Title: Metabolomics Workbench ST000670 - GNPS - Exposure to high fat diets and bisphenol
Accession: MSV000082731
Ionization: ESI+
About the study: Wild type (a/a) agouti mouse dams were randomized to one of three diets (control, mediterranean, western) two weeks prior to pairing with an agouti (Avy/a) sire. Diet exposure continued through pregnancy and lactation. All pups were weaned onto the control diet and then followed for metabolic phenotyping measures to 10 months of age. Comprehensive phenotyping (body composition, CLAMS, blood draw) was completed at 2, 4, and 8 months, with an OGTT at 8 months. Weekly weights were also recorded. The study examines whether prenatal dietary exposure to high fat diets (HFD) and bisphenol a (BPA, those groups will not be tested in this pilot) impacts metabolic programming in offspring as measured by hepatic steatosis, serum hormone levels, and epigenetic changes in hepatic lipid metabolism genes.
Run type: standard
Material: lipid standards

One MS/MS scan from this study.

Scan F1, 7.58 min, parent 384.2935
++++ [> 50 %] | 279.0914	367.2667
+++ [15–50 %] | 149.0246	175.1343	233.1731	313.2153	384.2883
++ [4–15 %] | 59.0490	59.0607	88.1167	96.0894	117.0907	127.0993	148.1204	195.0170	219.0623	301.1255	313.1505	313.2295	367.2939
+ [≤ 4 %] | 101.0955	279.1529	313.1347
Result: Losses from the precursor: NH3 to 367.2667. By mass alone: 59.0607 C2H7N2+, 59.0490 C3H7O+. Formula: undetermined. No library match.
